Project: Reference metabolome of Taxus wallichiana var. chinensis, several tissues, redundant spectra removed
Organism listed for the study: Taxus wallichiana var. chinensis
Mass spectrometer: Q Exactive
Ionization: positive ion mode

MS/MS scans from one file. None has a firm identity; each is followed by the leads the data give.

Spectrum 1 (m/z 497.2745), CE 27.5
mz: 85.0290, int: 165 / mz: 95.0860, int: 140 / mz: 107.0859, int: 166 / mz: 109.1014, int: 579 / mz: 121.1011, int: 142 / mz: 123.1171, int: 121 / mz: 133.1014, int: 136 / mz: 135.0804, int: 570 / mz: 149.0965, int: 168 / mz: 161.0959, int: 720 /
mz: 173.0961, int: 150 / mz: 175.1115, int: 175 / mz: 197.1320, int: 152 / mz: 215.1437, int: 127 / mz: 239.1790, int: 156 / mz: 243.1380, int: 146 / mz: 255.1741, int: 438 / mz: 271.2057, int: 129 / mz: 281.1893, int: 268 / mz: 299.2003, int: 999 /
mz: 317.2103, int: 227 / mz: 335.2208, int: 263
Ion C26H41O9+, likely [M+H]+ of C26H40O9; structure open. Estimated probability 0.75.
Assigned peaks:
- 85.0290: C4H5O2+
- 95.0860: C7H11+
- 107.0859: C8H11+
- 109.1014: C8H13+
- 121.1011: C9H13+
- 123.1171: C9H15+
- 133.1014: C10H13+
- 135.0804: C9H11O+
- 149.0965: C10H13O+
- 161.0959: C11H13O+
- 173.0961: C12H13O+
- 175.1115: C12H15O+
- 197.1320: C15H17+
- 215.1437: C15H19O+
- 239.1790: C18H23+
- 243.1380: C16H19O2+
- 255.1741: C18H23O+
- 271.2057: C19H27O+
- 299.2003: C20H27O2+ (loss of C6H14O7)

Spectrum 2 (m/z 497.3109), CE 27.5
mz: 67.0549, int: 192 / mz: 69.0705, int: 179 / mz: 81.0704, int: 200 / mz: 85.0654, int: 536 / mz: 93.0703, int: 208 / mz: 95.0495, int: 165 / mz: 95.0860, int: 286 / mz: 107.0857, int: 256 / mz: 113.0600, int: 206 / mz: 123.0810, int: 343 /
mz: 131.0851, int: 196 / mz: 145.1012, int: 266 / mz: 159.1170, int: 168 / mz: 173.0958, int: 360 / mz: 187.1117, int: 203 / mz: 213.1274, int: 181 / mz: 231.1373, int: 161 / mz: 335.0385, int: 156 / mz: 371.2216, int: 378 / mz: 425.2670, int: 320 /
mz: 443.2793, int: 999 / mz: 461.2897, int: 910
Ion C27H45O8+, likely [M+H]+ of C27H44O8; structure open. Likely class: Steroids and steroid derivatives. Estimated probability 0.79.
Assigned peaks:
- 67.0549: C5H7+
- 69.0705: C5H9+
- 81.0704: C6H9+
- 85.0654: C5H9O+
- 93.0703: C7H9+
- 95.0495: C6H7O+
- 95.0860: C7H11+
- 107.0857: C8H11+
- 113.0600: C6H9O2+
- 123.0810: C8H11O+
- 131.0851: C10H11+
- 145.1012: C11H13+
- 159.1170: C12H15+
- 173.0958: C12H13O+
- 187.1117: C13H15O+
- 213.1274: C15H17O+
- 231.1373: C15H19O2+
- 443.2793: C27H39O5+ (loss of 3 H2O)
- 461.2897: C27H41O6+ (loss of 2 H2O)
Ranked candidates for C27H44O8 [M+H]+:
- CC(O)(CO)CCC(O)C(C)(O)C1CCC2(O)C3=C(CCC12C)C1(C)CC(O)C(O)CC1C(=O)C3, p=0.19
- CC(C(O)CCC(C)(O)C(O)O)C1CCC2(O)C3=CC(=O)C4CC(O)C(O)CC4(C)C3CCC12C, p=0.04
- something else, p=0.77

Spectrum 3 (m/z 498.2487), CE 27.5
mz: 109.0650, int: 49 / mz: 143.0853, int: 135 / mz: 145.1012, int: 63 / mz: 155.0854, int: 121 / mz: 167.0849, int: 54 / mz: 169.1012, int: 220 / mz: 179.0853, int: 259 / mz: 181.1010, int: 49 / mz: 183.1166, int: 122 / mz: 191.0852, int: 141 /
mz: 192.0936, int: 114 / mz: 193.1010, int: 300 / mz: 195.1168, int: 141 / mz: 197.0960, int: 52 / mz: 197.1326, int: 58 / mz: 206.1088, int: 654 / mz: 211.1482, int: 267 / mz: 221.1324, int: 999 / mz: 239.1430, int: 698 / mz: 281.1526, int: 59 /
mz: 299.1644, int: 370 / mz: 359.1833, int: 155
Tentative composition C28H36NO7+. Estimated probability 0.78.
Assigned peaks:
- 109.0650: C7H9O+
- 143.0853: C11H11+
- 145.1012: C11H13+
- 155.0854: C12H11+
- 167.0849: C13H11+
- 169.1012: C13H13+
- 179.0853: C14H11+
- 181.1010: C14H13+
- 183.1166: C14H15+
- 191.0852: C15H11+
- 192.0936: C15H12+•
- 193.1010: C15H13+
- 195.1168: C15H15+
- 197.0960: C14H13O+
- 197.1326: C15H17+
- 206.1088: C16H14+•
- 211.1482: C16H19+
- 221.1324: C17H17+
- 239.1430: C17H19O+
- 299.1644: C19H23O3+ (loss of C9H13NO4)
